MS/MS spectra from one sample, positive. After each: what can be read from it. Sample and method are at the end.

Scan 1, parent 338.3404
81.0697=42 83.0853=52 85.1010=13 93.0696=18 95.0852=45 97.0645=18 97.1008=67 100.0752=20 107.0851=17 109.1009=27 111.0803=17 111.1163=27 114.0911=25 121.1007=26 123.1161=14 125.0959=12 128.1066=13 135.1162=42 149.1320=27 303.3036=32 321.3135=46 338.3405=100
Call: Likely formula C22H43NO ([M+H]+, ion C22H44NO+). Class: Fatty Acyls. Retention 12.5 min.
Peak formulas, by exact mass: 338.3405 = C22H44NO+ (precursor) | 321.3135 = C22H41O+ (NH3 lost) | 303.3036 = C22H39+ (H2O + NH3 lost) | 149.1320 = C11H17+ (C11H27NO lost) | 135.1162 = C10H15+ | 128.1066 = C7H14NO+ | 125.0959 = C8H13O+ | 123.1161 = C9H15+ | 121.1007 = C9H13+ | 114.0911 = C6H12NO+ | 111.1163 = C8H15+ | 111.0803 = C7H11O+ | 109.1009 = C8H13+ | 107.0851 = C8H11+ | 100.0752 = C5H10NO+ | 97.1008 = C7H13+ | 97.0645 = C6H9O+ | 95.0852 = C7H11+ | 93.0696 = C7H9+ | 85.1010 = C6H13+ | 83.0853 = C6H11+ | 81.0697 = C6H9+

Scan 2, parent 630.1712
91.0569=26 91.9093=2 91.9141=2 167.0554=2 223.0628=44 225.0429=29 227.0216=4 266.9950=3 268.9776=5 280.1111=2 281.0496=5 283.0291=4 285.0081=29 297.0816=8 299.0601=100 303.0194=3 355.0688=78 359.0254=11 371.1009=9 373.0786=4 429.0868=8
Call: Likely siloxane background ion. Retention 11.0 min.

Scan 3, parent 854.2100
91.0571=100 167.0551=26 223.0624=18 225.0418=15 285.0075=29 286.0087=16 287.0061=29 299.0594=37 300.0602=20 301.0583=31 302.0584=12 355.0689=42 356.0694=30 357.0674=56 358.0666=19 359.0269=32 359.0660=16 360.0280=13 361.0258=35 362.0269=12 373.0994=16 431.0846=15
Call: Likely siloxane background ion. A better scan would help confirm this. Retention 11.6 min.

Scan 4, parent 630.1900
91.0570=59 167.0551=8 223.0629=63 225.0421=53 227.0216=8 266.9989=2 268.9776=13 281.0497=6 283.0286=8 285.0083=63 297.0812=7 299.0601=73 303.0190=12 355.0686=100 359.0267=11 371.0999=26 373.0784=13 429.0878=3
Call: Likely siloxane background ion. Retention 12.1 min.

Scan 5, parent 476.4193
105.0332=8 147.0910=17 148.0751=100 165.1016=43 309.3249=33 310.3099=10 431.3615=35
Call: Likely formula C29H50N2O2 ([M+NH4]+, ion C29H54N3O2+). Retention 11.9 min.
Peak formulas, by exact mass: 431.3615 = C27H47N2O2+ (C2H7N lost) | 310.3099 = C20H40NO+ (C9H14N2O lost) | 309.3249 = C20H41N2+ (C9H13NO2 lost) | 165.1016 = C9H13N2O+ | 148.0751 = C9H10NO+ | 147.0910 = C9H11N2+ | 105.0332 = C7H5O+
Candidates for C29H50N2O2 [M+NH4]+, with the chance of each: CCCCCCCCCCCCCCCCCCCC(=O)NCCNC(=O)c1ccccc1 (in silico) 0.22 | other 0.78

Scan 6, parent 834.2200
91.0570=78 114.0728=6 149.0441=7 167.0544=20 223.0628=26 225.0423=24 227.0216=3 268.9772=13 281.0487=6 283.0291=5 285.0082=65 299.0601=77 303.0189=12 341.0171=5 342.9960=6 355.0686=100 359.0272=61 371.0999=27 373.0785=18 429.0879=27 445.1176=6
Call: Likely siloxane background ion. Retention 11.2 min.

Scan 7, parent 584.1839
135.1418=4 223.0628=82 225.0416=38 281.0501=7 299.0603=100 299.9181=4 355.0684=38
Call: Likely siloxane background ion. Retention 10.7 min.

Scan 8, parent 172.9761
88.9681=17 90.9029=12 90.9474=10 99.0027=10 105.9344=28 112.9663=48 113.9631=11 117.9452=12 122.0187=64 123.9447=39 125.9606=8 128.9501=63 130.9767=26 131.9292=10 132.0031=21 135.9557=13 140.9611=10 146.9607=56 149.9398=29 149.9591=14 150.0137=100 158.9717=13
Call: Likely inorganic or metal-containing ion. Retention 0.7 min.

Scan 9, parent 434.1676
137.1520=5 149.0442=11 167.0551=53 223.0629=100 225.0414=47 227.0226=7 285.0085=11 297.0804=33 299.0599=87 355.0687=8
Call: Likely siloxane background ion. Retention 10.5 min.

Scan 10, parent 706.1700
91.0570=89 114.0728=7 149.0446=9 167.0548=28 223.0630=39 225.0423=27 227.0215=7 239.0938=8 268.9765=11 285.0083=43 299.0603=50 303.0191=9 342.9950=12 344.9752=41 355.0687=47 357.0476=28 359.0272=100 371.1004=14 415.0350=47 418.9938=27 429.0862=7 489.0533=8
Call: Likely siloxane background ion. Retention 11.0 min.

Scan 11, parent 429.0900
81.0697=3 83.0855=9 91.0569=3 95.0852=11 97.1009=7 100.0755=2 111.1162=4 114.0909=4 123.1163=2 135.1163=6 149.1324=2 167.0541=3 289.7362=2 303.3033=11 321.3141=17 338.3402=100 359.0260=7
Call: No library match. Formula: undetermined. Retention 11.5 min.

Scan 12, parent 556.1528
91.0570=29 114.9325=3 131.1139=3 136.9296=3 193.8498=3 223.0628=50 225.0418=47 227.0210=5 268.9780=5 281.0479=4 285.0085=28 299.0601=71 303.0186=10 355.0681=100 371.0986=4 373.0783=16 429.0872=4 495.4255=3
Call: Likely siloxane background ion. Retention 10.7 min.

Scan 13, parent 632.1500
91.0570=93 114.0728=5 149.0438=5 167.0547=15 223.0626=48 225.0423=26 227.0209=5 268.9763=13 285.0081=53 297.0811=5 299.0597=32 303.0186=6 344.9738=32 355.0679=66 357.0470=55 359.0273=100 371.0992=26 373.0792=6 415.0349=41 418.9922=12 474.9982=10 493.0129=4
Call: Likely siloxane background ion. Retention 10.7 min.

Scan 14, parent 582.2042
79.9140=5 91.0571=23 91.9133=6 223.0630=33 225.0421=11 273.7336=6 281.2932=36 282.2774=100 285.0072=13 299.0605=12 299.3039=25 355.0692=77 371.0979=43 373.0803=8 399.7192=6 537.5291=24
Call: Likely siloxane background ion. Retention 11.2 min.

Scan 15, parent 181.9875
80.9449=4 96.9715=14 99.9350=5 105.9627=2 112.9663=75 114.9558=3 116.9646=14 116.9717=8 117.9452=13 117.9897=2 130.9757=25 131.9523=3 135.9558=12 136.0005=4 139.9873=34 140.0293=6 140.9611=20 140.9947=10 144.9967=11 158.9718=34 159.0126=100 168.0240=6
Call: Likely inorganic or metal-containing ion. Retention 0.7 min.

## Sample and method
MS platform: Q Exactive
Study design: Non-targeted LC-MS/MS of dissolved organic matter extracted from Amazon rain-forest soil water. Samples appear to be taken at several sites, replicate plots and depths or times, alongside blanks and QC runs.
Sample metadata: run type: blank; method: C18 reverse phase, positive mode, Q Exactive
Data set: Soil DOM
Keywords: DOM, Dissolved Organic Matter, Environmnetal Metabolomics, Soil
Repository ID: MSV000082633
